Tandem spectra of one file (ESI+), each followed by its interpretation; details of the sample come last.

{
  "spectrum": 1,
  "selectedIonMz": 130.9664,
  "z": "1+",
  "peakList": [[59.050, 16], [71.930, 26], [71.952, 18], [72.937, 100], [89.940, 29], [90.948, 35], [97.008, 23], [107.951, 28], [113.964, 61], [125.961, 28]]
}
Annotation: Likely inorganic or metal-containing ion. (p = 0.80). Retention 3.0 min.

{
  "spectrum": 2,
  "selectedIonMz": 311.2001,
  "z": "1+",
  "peakList": [[81.070, 10, "C6H9+"], [118.155, 5], [169.102, 5, "C13H13+"], [209.132, 6, "C16H17+"], [234.191, 5], [237.164, 8, "C18H21+ loss of C3H6O2"], [239.180, 20, "C18H23+ loss of C3H4O2"], [251.181, 8], [252.187, 5, "C19H24+•"], [311.201, 100, "precursor"]]
}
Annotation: The ion is C21H27O2+. This scan alone may not settle the call. (p = 0.97). Retention 3.0 min.
Ranked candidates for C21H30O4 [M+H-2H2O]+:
  CC12CCC(O)CC1=CCC1C2CCC2(C)C1CC1OC12C(=O)CO: 8%
  CC1=C(C=CC2=CCCC3(C)C2CCC3(O)C(=O)CO)CC(O)CC1: 5%
  CC12CCC=CC1=CCC1C2C(O)CC2(C)C1CCC2(O)C(=O)CO: 4%
  CC1OC(=O)C23CCC4C(CC=C5CC(O)CCC54C)C2(O)CCC13: 4%
  other: 79%

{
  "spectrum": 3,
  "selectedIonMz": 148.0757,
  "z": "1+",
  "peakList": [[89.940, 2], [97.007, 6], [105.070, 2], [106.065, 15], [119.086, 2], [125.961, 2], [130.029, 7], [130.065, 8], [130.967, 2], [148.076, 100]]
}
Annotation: The ion is C9H10NO+. Retention 3.0 min.

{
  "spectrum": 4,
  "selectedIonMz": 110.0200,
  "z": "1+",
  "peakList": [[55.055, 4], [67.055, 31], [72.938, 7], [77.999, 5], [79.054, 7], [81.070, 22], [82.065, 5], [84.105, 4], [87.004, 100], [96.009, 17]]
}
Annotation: Reads as magnesium adduct ion (MgC2H4N3O+). This scan alone may not settle the call. (p = 0.90). Retention 3.0 min.

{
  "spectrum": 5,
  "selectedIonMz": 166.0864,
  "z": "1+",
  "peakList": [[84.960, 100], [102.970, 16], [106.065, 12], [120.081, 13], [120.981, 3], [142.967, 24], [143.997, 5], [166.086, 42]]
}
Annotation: The ion is C9H12NO2+. Some main peaks are unassigned, so the spectrum may be mixed. Retention 3.0 min.

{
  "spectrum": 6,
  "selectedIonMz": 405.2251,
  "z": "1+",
  "peakList": [[387.214, 10, "C21H32NaO5+ loss of H2O"], [388.217, 1], [405.225, 100, "precursor"]]
}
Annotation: Likely formula C21H34O6 ([M+Na]+, ion C21H34NaO6+). (p = 0.98). Retention 3.1 min.
Ranked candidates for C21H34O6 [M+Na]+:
  Sarcostin, CC(O)C1(O)CCC2(O)C3(O)CC=C4CC(O)CCC4(C)C3CC(O)C12C: 16%
  CC(O)C1(O)CCC2(O)C3CC=C4CC(O)CCC4(C)C3C(O)C2(O)C1C: 3%
  other: 81%

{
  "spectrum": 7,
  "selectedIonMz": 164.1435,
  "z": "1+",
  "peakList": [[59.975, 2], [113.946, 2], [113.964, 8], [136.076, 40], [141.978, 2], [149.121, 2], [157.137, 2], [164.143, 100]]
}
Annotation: The ion is C11H18N+. This scan alone may not settle the call. Retention 3.1 min.

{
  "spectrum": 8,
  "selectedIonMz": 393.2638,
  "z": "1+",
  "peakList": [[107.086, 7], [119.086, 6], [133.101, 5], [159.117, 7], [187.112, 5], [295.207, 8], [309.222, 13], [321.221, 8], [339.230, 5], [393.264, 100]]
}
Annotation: Fragments with one fitting formula: 159.117 C12H15+, 133.101 C10H13+, 119.086 C9H11+, 107.086 C8H11+. Retention 3.1 min.

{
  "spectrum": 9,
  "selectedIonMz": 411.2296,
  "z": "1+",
  "peakList": [[107.049, 31, "C7H7O+"], [108.081, 8, "C7H10N+"], [138.091, 58, "C8H12NO+"], [168.102, 22, "C9H14NO2+"], [180.102, 100, "C10H14NO2+"], [274.144, 56, "C16H20NO3+"], [375.386, 6], [411.235, 41]]
}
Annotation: Likely formula C24H30N2O4 ([M+H]+, ion C24H31N2O4+). (p = 0.89). Retention 3.1 min.

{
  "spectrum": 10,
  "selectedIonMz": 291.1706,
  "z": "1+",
  "peakList": [[83.086, 6, "C6H11+"], [145.102, 4], [158.951, 4], [166.086, 100, "C9H12NO2+"], [167.091, 4], [186.821, 4], [273.185, 5]]
}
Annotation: Likely formula C16H22N2O3 ([M+H]+, ion C16H23N2O3+). This scan alone may not settle the call. (p = 0.79). Retention 3.1 min.

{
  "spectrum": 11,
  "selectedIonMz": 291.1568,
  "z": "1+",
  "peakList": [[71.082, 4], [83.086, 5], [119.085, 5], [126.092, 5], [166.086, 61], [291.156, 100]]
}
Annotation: Ion formula probably C15H24NaO4+. This scan alone may not settle the call. Retention 3.1 min.

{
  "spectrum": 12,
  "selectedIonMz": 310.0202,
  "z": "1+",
  "peakList": [[72.036, 6], [83.086, 6], [93.070, 6, "C7H9+"], [228.048, 100, "C13H10NOS+ loss of H2O3S"], [229.055, 27, "C13H11NOS+•"], [247.077, 10], [265.085, 10], [303.122, 6], [310.021, 13, "precursor"]]
}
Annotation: Ion formula probably C13H12NO4S2+. (p = 0.69). Retention 3.1 min.

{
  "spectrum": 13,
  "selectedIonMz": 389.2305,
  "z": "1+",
  "peakList": [[174.911, 2], [190.968, 2], [371.219, 21, "C21H32NaO4+ loss of H2O"], [389.230, 100, "precursor"]]
}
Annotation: Likely formula C21H34O5 ([M+Na]+, ion C21H34NaO5+). (p = 0.71). Retention 3.3 min.
Ranked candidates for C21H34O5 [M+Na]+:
  Arbaprostil, CCCCCC(C)(O)C=CC1C(O)CC(=O)C1CC=CCCCC(=O)O: 34%
  other: 66%

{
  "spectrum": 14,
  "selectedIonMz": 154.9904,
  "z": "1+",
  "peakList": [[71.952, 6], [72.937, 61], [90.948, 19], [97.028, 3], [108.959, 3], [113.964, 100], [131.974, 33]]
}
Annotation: Likely inorganic or metal-containing ion. (p = 0.80). Retention 3.3 min.

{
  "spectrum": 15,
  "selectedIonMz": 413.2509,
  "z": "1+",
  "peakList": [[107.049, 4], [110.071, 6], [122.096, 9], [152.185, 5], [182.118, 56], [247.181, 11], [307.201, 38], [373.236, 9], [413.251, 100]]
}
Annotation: Fragments with one fitting formula: 122.096 C8H12N+, 110.071 C5H8N3+, 107.049 C7H7O+. Candidate ion formulas, none certain: C18H33N6O5+, score 0.18. Retention 3.3 min.

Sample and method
Organism or sample type: Rattus norvegicus
Acquired on: Q Exactive
Sample metadata: extract: 50% MeOH; setting: site NY; method: C18 reverse phase, positive mode, Q Exactive; material: cecum
Dataset: CMI - SEED - Cecum Metabolomics
Keywords: rat, cecum, SEED, CMI
Repository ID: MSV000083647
